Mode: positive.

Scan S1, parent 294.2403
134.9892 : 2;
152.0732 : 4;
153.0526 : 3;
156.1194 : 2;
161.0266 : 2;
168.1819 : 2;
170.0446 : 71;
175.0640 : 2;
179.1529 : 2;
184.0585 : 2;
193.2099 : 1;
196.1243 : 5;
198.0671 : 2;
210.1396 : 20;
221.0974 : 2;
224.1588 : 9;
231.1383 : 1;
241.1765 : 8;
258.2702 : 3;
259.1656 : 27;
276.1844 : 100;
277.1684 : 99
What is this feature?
Composition C18H32NO2+; not identified further. A better scan would help confirm this. Some main peaks are unassigned, so the spectrum may be mixed. Elutes at 704 s.

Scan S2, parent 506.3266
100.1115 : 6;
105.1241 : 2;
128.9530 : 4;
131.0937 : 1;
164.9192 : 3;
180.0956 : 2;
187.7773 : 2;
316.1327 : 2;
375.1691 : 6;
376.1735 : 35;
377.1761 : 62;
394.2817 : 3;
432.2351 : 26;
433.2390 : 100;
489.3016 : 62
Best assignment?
Best ion formula, uncertain: C29H47NO4P+. What was isolated is the M+2 isotope of that ion. Elutes at 747 s.

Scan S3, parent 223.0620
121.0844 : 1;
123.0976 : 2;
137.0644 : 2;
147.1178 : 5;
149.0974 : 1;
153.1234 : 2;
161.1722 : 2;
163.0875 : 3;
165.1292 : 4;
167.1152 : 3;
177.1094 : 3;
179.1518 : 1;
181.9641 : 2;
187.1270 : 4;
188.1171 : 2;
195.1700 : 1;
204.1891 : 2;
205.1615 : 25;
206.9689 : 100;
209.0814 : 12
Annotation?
Reads as siloxane background ion. A better scan would help confirm this. Elutes at 680 s.

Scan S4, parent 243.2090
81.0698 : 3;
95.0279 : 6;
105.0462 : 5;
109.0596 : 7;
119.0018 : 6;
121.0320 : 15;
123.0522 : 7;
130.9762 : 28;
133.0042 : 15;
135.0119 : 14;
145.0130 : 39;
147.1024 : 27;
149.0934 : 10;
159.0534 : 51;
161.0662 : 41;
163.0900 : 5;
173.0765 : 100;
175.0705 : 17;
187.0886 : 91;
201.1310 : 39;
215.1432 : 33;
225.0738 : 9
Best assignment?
Composition C18H27+; not identified further. A better scan would help confirm this. Some main peaks are unassigned, so the spectrum may be mixed. Elutes at 694 s.

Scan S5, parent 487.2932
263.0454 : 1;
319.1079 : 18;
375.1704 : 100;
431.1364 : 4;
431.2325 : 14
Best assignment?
[M+H]+ of C29H43O4P; best candidate, uncertain: CC(C)(C)c1cc2c(c(C(C)(C)C)c1)OP(=O)(O)Oc1c(cc(C(C)(C)C)cc1C(C)(C)C)C2. Class: Organic phosphoric acids and derivatives. Elutes at 723 s.
Structure candidates for C29H43O4P [M+H]+, most likely first: CC(C)(C)c1cc2c(c(C(C)(C)C)c1)OP(=O)(O)Oc1c(cc(C(C)(C)C)cc1C(C)(C)C)C2 (0.53); CC(C)(C)c1ccc2c(C(C)(C)C)c1Cc1c(C(C)(C)C)ccc(c1C(C)(C)C)OP(=O)(O)O2 (0.04); COP1(=O)Oc2c(cc(C(C)(C)C)cc2C(C)(C)C)-c2cc(C(C)(C)C)cc(C(C)(C)C)c2O1 (0.04); CC(C)(C)c1cc2c(c(C(C)(C)C)c1)Cc1c(cc(C(C)(C)C)cc1C(C)(C)C)OP(=O)(O)O2 (0.04); something else (0.35)
Assigned peaks: 431.2325 C25H36O4P+ (loss of C4H8); 375.1704 C21H28O4P+ (loss of C8H16); 319.1079 C17H20O4P+ (loss of C12H24)

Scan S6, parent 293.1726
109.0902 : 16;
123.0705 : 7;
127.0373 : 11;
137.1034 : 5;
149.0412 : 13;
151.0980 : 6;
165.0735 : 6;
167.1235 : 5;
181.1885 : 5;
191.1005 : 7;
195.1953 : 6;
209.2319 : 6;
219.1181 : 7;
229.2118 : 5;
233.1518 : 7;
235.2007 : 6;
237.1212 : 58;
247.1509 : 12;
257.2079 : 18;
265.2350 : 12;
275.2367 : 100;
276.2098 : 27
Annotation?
Best ion formula, uncertain: C17H25O4+. A better scan would help confirm this. Some main peaks are unassigned, so the spectrum may be mixed. Elutes at 773 s.

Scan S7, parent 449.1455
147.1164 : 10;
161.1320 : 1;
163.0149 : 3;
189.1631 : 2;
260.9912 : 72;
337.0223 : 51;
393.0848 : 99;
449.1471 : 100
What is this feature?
Losses from the precursor: C4H8 to 393.0848. By mass alone: 147.1164 C11H15+. Ranked ion formulas (unconfirmed): C19H31O8P2+ (100% of fragment height); C24H27NaO5P+ (100% of fragment height). Elutes at 728 s.

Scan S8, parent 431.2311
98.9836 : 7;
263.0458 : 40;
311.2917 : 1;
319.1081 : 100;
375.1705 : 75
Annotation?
Losses from the precursor: C4H8 to 375.1705. Ranked ion formulas (unconfirmed): C25H36O4P+ (96% of fragment height). Elutes at 742 s.

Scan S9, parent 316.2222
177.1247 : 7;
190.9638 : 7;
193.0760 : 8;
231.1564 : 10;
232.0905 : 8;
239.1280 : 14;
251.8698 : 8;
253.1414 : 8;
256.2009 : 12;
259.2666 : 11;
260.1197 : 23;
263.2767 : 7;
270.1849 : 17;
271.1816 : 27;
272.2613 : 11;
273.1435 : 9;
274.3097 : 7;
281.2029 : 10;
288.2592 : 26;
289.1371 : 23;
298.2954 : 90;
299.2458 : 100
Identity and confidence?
Best ion formula, uncertain: C18H31NNaO2+. This ion alone may not settle the call. Some main peaks are unassigned, so the spectrum may be mixed. Elutes at 735 s.

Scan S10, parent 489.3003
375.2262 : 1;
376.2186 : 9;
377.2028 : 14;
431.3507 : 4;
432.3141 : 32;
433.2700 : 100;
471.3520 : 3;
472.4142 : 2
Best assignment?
Best ion formula, uncertain: C29H44O4P+. What was isolated is the M+2 isotope of that ion. Elutes at 750 s.

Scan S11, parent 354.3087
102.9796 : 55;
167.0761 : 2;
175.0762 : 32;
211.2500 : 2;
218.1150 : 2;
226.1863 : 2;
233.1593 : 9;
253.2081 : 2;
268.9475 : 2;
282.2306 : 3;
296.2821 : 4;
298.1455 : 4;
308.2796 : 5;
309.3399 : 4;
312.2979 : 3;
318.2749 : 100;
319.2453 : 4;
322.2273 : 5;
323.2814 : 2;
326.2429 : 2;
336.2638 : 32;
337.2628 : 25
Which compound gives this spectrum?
Reads as siloxane background ion. A better scan would help confirm this. Elutes at 739 s.

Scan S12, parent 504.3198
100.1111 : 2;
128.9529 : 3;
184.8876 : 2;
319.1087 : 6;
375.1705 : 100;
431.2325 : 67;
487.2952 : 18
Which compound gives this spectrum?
Best ion formula, uncertain: C29H47NO4P+. Elutes at 720 s.
Structure candidates for C29H43O4P [M+NH4]+, most likely first: CC(C)(C)c1cc2c(c(C(C)(C)C)c1)OP(=O)(O)Oc1c(cc(C(C)(C)C)cc1C(C)(C)C)C2 (0.47); something else (0.53)
Assigned peaks: 487.2952 C29H44O4P+ (loss of NH3); 431.2325 C25H36O4P+ (loss of C4H11N); 375.1705 C21H28O4P+ (loss of C8H19N); 319.1087 C17H20O4P+ (loss of C12H27N)

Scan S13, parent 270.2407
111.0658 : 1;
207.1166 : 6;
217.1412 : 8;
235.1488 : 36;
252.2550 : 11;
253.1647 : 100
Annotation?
Composition C16H32NO2+; not identified further. A better scan would help confirm this. Some main peaks are unassigned, so the spectrum may be mixed. Elutes at 740 s.

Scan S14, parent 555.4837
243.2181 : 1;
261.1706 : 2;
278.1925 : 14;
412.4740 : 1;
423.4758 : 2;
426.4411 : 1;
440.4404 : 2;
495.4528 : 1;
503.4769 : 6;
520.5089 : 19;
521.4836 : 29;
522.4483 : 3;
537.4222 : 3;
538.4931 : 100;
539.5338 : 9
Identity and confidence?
Best ion formula, uncertain: C36H63N2O2+. A better scan would help confirm this. Some main peaks are unassigned, so the spectrum may be mixed. Elutes at 690 s.

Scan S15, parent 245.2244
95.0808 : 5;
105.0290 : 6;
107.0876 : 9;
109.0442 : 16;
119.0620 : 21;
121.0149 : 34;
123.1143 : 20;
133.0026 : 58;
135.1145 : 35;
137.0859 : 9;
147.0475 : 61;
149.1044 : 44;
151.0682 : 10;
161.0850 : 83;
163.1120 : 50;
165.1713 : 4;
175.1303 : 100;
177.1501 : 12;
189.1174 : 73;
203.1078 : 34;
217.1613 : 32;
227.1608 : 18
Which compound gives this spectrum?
Composition C18H29+; not identified further. A better scan would help confirm this. Some main peaks are unassigned, so the spectrum may be mixed. Elutes at 713 s.

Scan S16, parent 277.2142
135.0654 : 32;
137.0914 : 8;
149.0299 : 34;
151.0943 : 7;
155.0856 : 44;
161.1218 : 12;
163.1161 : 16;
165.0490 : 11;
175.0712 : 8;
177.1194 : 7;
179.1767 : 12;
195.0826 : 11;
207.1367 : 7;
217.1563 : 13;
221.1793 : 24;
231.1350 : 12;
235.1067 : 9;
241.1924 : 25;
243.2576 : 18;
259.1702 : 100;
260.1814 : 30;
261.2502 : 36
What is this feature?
Composition C18H29O2+; not identified further. A better scan would help confirm this. Some main peaks are unassigned, so the spectrum may be mixed. Elutes at 681 s.

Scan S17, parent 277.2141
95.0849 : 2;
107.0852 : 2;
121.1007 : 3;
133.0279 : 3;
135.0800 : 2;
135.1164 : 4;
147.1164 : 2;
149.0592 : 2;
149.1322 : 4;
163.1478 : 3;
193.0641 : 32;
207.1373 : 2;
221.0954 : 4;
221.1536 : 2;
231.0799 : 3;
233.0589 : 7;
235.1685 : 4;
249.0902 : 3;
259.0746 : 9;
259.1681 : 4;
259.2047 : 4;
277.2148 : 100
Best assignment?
C18H29O2+; most likely C18H28O2 as [M+H]+. No structure assigned. Elutes at 762 s.

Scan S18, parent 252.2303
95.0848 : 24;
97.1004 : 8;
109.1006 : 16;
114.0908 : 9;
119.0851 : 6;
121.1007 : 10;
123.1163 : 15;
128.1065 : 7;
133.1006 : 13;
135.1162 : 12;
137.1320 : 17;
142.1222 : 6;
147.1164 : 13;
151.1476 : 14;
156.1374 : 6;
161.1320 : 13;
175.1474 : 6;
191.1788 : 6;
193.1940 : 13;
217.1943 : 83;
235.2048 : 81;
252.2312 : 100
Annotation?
C16H30NO+; most likely C16H29NO as [M+H]+. No structure assigned. Class: Fatty Acyls. Elutes at 696 s.
Assigned peaks: 252.2312 C16H30NO+ (precursor); 235.2048 C16H27O+ (loss of NH3); 217.1943 C16H25+ (loss of H2O + NH3); 193.1940 C14H25+ (loss of C2H5NO); 191.1788 C14H23+ (loss of C2H7NO); 175.1474 C13H19+ (loss of C3H11NO); 156.1374 C9H18NO+ (loss of C7H12); 151.1476 C11H19+ (loss of C5H11NO); 142.1222 C8H16NO+ (loss of C8H14); 137.1320 C10H17+ (loss of C6H13NO); 135.1162 C10H15+ (loss of C6H15NO); 133.1006 C10H13+ (loss of C6H17NO); 128.1065 C7H14NO+ (loss of C9H16); 123.1163 C9H15+ (loss of C7H15NO); 121.1007 C9H13+ (loss of C7H17NO); 119.0851 C9H11+ (loss of C7H19NO); 114.0908 C6H12NO+ (loss of C10H18); 109.1006 C8H13+ (loss of C8H17NO); 97.1004 C7H13+ (loss of C9H17NO); 95.0848 C7H11+ (loss of C9H19NO)

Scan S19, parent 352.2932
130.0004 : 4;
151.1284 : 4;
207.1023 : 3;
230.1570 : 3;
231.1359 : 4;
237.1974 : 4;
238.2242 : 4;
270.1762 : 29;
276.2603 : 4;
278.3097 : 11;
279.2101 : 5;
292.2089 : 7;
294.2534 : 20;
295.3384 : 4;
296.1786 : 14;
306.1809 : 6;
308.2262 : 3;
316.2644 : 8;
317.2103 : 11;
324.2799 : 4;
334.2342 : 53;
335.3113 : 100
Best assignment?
Best ion formula, uncertain: C20H38N3O2+. A better scan would help confirm this. Some main peaks are unassigned, so the spectrum may be mixed. Elutes at 733 s.

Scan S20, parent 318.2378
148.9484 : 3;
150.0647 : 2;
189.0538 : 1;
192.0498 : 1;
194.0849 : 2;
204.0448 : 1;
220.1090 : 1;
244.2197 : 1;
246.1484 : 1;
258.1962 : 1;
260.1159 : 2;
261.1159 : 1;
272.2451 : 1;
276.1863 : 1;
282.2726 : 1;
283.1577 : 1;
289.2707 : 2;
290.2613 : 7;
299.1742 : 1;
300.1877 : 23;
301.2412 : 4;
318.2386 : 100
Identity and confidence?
Composition C18H33NNaO2+; not identified further. This ion alone may not settle the call. Elutes at 720 s.

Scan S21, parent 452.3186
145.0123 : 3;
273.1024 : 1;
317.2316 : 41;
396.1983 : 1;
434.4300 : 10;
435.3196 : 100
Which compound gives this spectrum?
Composition C22H46NO8+; not identified further. A better scan would help confirm this. Elutes at 679 s.

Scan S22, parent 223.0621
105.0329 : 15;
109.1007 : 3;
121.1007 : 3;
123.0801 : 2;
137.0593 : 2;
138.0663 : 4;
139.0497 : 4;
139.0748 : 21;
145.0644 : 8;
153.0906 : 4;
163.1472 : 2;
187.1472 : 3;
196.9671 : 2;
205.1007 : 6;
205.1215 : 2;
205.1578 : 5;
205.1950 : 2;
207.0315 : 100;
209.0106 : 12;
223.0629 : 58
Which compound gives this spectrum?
Reads as siloxane background ion. Elutes at 751 s.

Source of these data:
Organism or sample type: Homo sapiens
MS platform: LTQ Orbitrap Velos
Study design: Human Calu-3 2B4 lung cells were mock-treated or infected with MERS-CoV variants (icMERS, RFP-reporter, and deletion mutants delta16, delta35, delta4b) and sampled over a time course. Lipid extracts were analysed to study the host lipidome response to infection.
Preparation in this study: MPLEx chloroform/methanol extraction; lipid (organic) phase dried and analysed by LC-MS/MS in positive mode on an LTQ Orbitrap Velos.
Sample metadata: treatment: MERS-CoV expressing RFP infection; time: 18 hours; method: lipidomics, positive mode; material: Calu-3 2B4 cells
Project: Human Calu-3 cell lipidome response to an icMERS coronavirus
